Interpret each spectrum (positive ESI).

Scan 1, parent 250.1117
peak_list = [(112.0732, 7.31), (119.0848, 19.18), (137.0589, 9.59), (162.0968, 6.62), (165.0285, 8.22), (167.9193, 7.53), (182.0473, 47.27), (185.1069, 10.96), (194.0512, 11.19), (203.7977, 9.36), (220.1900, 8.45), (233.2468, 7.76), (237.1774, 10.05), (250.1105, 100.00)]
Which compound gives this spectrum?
Ion formula C11H16N5S+; adduct and structure open. This scan alone may not settle the call. It comes off at 4.2 min.

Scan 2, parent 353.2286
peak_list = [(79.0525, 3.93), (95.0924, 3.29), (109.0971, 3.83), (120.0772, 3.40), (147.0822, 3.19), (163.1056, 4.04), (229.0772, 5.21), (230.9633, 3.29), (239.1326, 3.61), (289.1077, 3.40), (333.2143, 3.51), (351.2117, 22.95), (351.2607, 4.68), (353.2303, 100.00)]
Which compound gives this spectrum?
Not annotated. It comes off at 4.3 min.

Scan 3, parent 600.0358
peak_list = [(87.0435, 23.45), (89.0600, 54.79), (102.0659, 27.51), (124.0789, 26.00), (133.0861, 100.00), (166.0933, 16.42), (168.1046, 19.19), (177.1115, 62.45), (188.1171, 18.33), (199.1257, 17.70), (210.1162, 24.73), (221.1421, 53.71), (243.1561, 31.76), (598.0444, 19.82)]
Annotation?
Small ions: 133.0861 C6H13O3+, 89.0600 C4H9O2+, 87.0435 C4H7O2+. It comes off at 4.1 min.

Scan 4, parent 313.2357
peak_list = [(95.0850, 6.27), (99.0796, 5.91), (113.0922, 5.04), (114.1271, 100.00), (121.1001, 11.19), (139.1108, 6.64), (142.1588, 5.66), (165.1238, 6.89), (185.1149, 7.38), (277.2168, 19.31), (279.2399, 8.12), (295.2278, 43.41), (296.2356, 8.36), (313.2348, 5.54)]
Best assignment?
Best ion formula, uncertain: C18H33O4+. This scan alone may not settle the call. Much of the strong signal is not assigned to this ion. It comes off at 4.6 min.

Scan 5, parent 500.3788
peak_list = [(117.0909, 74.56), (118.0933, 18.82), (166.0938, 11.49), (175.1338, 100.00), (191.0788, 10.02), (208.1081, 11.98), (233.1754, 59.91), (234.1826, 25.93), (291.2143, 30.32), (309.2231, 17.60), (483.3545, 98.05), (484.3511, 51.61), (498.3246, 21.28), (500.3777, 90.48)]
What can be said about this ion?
Best ion formula, uncertain: C24H54NO9+. This scan alone may not settle the call. (p = 0.72). It comes off at 4.6 min.
Assigned peaks: 117.0909 C6H13O2+; 175.1338 C12H17N+•; 208.1081 C12H16O3+•; 233.1754 C15H23NO+•; 500.3777 precursor

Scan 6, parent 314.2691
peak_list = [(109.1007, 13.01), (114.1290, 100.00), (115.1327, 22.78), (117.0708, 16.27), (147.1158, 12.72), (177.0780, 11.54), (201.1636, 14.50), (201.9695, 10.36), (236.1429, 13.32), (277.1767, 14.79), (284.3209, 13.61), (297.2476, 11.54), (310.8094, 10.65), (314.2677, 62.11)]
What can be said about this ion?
Best ion formula, uncertain: C18H36NO3+. It comes off at 4.4 min.

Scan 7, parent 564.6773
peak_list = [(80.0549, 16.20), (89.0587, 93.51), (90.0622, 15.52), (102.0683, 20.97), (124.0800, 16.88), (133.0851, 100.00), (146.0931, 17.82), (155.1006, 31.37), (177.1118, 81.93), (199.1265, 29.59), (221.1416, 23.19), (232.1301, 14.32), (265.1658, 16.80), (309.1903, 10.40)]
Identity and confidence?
Small ions: 89.0587 C4H9O2+. It comes off at 4.1 min.

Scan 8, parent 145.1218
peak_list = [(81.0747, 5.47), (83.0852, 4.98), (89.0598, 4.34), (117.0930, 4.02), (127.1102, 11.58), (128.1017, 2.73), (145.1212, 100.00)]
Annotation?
Ion C8H17O2+, likely [M+H]+ of C8H16O2; structure open. It comes off at 4.6 min.

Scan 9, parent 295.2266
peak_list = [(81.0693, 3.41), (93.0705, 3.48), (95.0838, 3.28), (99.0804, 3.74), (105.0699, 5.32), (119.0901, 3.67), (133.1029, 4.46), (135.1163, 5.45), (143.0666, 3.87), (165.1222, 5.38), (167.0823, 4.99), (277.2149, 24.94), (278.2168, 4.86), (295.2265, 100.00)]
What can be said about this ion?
Ion formula C18H31O3+; adduct and structure open. It comes off at 4.6 min.

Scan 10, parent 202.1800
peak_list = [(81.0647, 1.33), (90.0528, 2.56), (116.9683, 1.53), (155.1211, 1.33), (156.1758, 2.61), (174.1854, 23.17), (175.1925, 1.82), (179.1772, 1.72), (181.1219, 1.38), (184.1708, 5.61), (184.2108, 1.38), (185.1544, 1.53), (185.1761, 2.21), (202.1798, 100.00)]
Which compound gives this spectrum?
Ion C11H24NO2+, likely [M+H]+ of C11H23NO2; structure open. This scan alone may not settle the call. (p = 0.90). It comes off at 4.5 min.
Candidates for C11H23NO2 [M+H]+, with the chance of each: CCCCCCCCN(C=O)CCO (in silico): 16%; none of these: 84%
Assigned peaks: 174.1854 C10H24NO+; 202.1798 precursor

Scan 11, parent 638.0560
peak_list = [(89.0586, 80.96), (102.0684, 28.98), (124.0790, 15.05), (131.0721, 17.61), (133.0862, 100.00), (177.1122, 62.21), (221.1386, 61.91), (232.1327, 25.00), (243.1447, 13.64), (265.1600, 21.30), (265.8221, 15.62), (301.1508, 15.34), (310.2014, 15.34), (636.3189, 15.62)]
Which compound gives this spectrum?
Small ions: 133.0862 C6H13O3+, 89.0586 C4H9O2+. It comes off at 4.2 min.

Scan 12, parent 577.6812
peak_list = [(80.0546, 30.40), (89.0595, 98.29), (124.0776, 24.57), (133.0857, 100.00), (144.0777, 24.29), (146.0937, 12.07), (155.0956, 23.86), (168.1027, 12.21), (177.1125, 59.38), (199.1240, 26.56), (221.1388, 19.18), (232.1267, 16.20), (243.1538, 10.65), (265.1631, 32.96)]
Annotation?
Small ions: 133.0857 C6H13O3+, 89.0595 C4H9O2+. It comes off at 4.1 min.

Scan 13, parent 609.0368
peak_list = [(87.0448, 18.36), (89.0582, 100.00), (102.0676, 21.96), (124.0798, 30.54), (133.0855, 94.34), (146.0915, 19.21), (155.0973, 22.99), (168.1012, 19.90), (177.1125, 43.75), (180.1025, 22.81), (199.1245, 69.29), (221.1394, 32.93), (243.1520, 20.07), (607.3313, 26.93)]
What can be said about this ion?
Small ions: 146.0915 C5H12N3O2+, 133.0855 C6H13O3+. It comes off at 4.1 min.

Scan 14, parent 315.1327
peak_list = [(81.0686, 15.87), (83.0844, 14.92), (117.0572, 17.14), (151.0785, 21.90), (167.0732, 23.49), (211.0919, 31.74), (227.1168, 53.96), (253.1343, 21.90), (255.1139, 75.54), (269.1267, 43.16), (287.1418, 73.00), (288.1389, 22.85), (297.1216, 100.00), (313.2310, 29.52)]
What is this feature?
Neutral losses: H2O to 297.1216, CH2O2 to 269.1267. Small ions: 83.0844 C6H11+. It comes off at 4.2 min.

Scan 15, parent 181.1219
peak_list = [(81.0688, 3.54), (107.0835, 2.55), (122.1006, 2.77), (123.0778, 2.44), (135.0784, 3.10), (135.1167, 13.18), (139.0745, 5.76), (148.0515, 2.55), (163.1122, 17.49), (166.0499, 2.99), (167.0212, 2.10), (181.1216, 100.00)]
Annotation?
Ion formula C11H17O2+; adduct and structure open. This scan alone may not settle the call. It comes off at 4.3 min.

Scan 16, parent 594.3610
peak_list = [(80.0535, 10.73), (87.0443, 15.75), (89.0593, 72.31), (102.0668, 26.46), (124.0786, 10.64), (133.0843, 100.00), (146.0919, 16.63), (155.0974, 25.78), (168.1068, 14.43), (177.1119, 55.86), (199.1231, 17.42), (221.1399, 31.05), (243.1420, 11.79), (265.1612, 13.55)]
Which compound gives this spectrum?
Small ions: 89.0593 C4H9O2+, 87.0443 C4H7O2+. It comes off at 4.1 min.

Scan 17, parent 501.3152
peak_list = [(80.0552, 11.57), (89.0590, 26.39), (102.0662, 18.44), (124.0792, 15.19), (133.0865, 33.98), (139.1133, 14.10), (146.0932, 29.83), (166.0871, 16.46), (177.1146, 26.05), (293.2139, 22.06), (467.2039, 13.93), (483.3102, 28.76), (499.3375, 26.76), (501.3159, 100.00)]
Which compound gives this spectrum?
Small ions: 89.0590 C4H9O2+. It comes off at 4.2 min.

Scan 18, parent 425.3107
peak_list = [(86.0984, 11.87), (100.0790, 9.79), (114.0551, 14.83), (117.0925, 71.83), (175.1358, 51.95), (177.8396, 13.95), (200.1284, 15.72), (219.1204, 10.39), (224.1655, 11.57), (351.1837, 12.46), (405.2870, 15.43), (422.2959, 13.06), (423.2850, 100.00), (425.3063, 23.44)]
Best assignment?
Best ion formula, uncertain: C21H45O8+. Much of the strong signal is not assigned to this ion. It comes off at 4.2 min.

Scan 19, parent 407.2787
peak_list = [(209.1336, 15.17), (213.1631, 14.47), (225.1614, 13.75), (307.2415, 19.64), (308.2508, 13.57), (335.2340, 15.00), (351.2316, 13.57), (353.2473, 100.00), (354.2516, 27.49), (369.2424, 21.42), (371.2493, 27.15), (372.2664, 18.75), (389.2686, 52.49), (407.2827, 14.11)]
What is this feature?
Ion C24H39O5+, likely [M+H]+ of C24H38O5; structure open. Likely class: Steroids and steroid derivatives. (p = 0.72). It comes off at 4.5 min.
Candidates for C24H38O5 [M+H]+, with the chance of each: 3-alpha-7-beta-12-keto, CC(CCC(=O)O)C1CCC2C3C(O)CC4CC(O)CCC4(C)C3CC(=O)C12C: 7%; 7-Ketodeoxycholic acid, CC(CCC(=O)O)C1CCC2C3C(=O)CC4CC(O)CCC4(C)C3CC(O)C12C: 4%; 3alpha,12beta-Dihydroxy-11-oxo-5beta-cholan-24-oic Acid, CC(CCC(=O)O)C1CCC2C3CCC4CC(O)CCC4(C)C3C(=O)C(O)C12C: 4%; none of these: 85%
Assigned peaks: 213.1631 C16H21+; 307.2415 C23H31+; 335.2340 C24H31O+; 353.2473 C24H33O2+; 372.2664 C24H36O3+•; 389.2686 C24H37O4+

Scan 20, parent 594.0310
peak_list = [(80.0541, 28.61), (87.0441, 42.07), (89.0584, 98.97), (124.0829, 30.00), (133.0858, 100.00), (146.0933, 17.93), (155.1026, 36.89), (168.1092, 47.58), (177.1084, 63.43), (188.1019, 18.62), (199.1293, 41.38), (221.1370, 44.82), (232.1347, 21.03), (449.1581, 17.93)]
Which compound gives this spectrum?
Small ions: 133.0858 C6H13O3+, 89.0584 C4H9O2+, 87.0441 C4H7O2+. It comes off at 4.1 min.

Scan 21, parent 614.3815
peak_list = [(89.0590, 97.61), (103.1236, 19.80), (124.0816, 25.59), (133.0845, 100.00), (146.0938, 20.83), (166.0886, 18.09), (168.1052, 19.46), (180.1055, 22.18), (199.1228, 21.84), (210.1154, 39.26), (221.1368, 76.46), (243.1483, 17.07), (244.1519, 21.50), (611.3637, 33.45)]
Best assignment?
Small ions: 89.0590 C4H9O2+. It comes off at 4.1 min.

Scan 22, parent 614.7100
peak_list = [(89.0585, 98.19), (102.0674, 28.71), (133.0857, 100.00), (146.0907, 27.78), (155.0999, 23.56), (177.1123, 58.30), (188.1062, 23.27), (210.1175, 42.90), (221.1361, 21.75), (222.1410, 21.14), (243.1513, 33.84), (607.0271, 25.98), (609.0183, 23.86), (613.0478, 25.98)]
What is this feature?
Small ions: 133.0857 C6H13O3+, 89.0585 C4H9O2+. It comes off at 4.1 min.

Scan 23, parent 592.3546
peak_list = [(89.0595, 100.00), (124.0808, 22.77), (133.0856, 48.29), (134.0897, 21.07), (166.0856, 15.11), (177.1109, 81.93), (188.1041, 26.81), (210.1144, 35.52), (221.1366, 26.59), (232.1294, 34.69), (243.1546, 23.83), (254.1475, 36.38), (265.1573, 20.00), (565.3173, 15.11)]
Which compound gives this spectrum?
Small ions: 133.0856 C6H13O3+, 89.0595 C4H9O2+. It comes off at 4.1 min.

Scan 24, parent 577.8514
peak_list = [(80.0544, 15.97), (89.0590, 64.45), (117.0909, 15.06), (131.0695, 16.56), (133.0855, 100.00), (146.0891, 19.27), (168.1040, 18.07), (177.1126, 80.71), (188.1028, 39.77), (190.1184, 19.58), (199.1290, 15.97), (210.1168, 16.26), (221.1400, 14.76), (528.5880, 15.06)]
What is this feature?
Small ions: 117.0909 C6H13O2+, 89.0590 C4H9O2+. It comes off at 4.3 min.

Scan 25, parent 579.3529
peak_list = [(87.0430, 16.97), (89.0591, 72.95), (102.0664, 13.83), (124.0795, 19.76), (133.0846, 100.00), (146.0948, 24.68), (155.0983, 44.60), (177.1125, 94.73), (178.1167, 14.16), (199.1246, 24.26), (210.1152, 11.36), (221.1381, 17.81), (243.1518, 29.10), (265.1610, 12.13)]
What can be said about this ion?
Best ion formula, uncertain: C32H51O9+. This scan alone may not settle the call. It comes off at 4.1 min.

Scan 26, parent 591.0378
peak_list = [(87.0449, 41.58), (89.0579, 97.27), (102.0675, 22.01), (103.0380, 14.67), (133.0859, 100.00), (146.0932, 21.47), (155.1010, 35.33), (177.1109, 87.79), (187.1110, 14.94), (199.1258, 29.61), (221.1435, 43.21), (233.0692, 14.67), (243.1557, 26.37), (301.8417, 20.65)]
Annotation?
Small ions: 133.0859 C6H13O3+, 103.0380 C4H7O3+. It comes off at 4.1 min.

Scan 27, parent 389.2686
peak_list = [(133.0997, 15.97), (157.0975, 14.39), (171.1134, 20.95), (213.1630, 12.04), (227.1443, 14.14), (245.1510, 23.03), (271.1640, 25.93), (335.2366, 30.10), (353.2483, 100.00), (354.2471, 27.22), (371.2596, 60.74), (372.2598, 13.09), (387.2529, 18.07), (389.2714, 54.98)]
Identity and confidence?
Neutral losses: 2 H2O to 353.2483, 3 H2O to 335.2366. Small ions: 133.0997 C10H13+. It comes off at 4.5 min.

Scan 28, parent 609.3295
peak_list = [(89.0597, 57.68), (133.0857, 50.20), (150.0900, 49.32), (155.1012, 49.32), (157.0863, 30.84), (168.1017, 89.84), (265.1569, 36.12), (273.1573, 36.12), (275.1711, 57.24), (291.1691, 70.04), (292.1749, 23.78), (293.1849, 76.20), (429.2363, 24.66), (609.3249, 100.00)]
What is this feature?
Ion C33H45N4O7+, likely [M+H]+ of C33H44N4O7; structure open. Likely class: Tetrapyrroles and derivatives. This scan alone may not settle the call. (p = 0.90). It comes off at 4.3 min.
Assigned peaks: 150.0900 C9H12NO+; 157.0863 C8H13O3+; 168.1017 C9H14NO2+; 265.1569 C19H21O+; 273.1573 C16H21N2O2+; 275.1711 C11H23N4O4+; 291.1691 C16H23N2O3+; 293.1849 C16H25N2O3+; 429.2363 C24H33N2O5+; 609.3249 precursor

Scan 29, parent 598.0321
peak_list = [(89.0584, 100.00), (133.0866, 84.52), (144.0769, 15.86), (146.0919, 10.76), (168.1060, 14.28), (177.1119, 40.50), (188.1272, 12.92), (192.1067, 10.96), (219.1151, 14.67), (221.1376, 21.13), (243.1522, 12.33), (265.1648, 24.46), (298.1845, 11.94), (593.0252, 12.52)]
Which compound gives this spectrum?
Small ions: 89.0584 C4H9O2+. Tentative formulas, best first: C17H23NNaO17P2+, score 0.09. It comes off at 4.1 min.

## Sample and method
Species: Homo sapiens
MS platform: maXis impact HD
Preparation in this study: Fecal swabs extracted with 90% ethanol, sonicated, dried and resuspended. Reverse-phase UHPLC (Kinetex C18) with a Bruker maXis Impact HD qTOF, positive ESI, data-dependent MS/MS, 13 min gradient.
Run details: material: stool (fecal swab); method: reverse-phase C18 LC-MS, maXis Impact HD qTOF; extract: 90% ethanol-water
Study: American Gut Phase 1 - Metabolomics
